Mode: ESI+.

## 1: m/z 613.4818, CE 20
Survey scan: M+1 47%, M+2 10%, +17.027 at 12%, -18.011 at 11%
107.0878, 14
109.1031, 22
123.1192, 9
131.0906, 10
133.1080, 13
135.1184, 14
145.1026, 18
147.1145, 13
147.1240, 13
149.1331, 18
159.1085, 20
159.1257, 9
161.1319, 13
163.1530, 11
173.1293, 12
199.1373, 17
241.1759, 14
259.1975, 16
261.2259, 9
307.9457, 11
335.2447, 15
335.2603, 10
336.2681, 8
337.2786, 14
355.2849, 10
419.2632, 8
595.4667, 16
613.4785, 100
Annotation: Composition C39H65O5+; not identified further. A better scan would help confirm this. It comes off at 3.6 min.

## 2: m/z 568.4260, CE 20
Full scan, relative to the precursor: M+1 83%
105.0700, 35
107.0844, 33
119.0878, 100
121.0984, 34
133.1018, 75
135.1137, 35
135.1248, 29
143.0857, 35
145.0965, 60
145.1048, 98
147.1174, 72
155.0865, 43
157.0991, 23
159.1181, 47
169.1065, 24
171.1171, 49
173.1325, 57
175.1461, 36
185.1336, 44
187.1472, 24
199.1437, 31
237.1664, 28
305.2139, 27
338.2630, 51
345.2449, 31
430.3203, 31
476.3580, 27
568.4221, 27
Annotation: Best ion formula, uncertain: C40H55O2+. What was isolated is the M+1 isotope of that ion. It comes off at 3.5 min.

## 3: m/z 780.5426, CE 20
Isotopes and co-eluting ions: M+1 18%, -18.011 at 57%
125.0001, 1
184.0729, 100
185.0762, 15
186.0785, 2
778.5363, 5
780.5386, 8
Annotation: Likely the lipid PC 36:6 (C44H76NO8P, [M+H]+). What was isolated is the M+2 isotope of that ion. (p = 0.77). It comes off at 3.6 min.

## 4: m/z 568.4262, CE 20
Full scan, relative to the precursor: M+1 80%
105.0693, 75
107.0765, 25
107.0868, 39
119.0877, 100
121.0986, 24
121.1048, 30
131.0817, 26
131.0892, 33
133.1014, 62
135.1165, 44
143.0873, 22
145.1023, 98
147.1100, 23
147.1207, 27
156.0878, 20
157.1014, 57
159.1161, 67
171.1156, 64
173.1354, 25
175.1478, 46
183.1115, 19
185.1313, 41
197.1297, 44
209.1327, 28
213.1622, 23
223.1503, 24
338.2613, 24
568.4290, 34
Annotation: Best ion formula, uncertain: C40H55O2+. What was isolated is the M+1 isotope of that ion. (p = 0.80). It comes off at 3.5 min.

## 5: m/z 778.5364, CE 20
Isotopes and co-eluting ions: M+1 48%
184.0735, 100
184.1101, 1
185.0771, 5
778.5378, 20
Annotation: C44H77NO8P+; most likely C44H76NO8P as [M+H]+. No structure assigned. Likely class: Glycerophospholipids. (p = 0.81). It comes off at 3.7 min.
Peak assignments: 778.5378 C44H77NO8P+ precursor; 184.0735 C5H15NO4P+

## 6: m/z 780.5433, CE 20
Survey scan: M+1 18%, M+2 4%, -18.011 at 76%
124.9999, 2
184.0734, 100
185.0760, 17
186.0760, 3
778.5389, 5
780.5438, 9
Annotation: C44H79NO8P+; most likely C44H78NO8P as [M+H]+. No structure assigned. Likely class: Glycerophospholipids. A better scan would help confirm this. (p = 0.73). It comes off at 3.7 min.
Peak assignments: 184.0734 C5H15NO4P+

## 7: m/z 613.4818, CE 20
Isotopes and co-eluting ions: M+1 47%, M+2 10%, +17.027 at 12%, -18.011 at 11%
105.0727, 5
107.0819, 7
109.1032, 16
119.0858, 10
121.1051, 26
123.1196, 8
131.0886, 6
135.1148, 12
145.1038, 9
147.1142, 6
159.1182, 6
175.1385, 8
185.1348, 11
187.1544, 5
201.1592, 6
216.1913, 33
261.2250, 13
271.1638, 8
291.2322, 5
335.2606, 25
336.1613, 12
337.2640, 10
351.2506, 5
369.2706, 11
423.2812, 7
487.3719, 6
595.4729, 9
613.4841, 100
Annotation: Best ion formula, uncertain: C39H65O5+. A better scan would help confirm this. Some main peaks are unassigned, so the spectrum may be mixed. It comes off at 3.5 min.

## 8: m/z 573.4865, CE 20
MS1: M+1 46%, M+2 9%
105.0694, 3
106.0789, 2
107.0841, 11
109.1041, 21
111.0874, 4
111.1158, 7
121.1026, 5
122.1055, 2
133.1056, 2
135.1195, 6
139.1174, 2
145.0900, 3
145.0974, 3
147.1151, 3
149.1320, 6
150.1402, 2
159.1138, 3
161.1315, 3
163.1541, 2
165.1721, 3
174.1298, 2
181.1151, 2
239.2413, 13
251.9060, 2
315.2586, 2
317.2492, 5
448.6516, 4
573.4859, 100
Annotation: Best ion formula, uncertain: C37H65O4+. A better scan would help confirm this. It comes off at 3.7 min.

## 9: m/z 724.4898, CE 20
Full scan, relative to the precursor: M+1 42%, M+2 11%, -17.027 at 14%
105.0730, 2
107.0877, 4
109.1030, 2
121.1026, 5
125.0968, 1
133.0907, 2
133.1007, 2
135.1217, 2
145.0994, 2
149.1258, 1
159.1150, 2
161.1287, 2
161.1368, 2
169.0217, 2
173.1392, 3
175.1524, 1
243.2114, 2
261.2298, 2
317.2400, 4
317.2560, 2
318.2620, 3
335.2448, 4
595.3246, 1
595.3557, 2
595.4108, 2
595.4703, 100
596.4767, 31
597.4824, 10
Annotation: Composition C40H71NO8P+; not identified further. It comes off at 3.5 min.

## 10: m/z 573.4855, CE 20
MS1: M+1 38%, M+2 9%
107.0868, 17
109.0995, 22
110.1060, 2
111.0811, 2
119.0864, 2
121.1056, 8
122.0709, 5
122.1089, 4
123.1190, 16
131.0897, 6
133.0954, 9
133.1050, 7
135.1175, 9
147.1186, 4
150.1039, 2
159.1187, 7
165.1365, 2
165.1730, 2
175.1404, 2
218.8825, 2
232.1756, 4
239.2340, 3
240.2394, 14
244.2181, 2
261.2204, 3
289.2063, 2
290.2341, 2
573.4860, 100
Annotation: Best ion formula, uncertain: C37H65O4+. A better scan would help confirm this. It comes off at 3.7 min.

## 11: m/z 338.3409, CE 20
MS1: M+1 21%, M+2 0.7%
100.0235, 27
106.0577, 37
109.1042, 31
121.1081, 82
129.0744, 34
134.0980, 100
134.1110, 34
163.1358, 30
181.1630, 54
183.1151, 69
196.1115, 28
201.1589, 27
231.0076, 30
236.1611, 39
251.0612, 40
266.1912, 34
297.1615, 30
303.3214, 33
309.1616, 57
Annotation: Composition C22H44NO+; not identified further. A better scan would help confirm this. Some main peaks are unassigned, so the spectrum may be mixed. It comes off at 3.5 min.

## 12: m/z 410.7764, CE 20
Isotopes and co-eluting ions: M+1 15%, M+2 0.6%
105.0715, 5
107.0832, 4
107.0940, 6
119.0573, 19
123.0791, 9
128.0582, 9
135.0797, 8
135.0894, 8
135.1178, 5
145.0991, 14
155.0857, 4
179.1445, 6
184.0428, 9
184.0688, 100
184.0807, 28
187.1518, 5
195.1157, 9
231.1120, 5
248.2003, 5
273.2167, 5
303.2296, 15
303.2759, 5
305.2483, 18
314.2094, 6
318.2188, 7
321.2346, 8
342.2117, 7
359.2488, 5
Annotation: Likely multiply charged ion. This ion alone may not settle the call. (p = 0.90). It comes off at 3.5 min.

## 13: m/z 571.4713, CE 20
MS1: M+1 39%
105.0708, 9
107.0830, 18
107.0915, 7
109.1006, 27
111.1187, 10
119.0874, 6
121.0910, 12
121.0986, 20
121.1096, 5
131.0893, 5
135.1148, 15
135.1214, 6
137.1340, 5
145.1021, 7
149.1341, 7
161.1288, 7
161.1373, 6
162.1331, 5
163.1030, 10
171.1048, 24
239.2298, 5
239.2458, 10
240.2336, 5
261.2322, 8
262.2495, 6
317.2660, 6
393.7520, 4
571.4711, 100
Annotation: Best ion formula, uncertain: C37H63O4+. A better scan would help confirm this. It comes off at 3.6 min.

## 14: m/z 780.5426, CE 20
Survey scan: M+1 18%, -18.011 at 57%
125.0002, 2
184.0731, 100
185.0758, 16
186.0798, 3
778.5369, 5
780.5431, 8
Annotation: Likely the lipid PC 36:6 (C44H76NO8P, [M+H]+). What was isolated is the M+2 isotope of that ion. (p = 0.75). It comes off at 3.7 min.

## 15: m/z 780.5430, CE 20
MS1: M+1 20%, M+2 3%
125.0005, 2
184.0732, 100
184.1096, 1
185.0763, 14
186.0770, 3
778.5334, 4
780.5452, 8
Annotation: Likely the lipid PC 36:6 (C44H76NO8P, [M+H]+). What was isolated is the M+2 isotope of that ion. (p = 0.76). It comes off at 3.6 min.

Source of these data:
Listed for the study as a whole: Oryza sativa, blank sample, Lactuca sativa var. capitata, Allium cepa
Instrument: Waters Xevo G2 Q-Tof
Sample: organism: Momordica charantia var. pavel; growth med: soil (promix and vermiculite); tissue: leaf, stem; cultivar: Hakujugemu
Dataset: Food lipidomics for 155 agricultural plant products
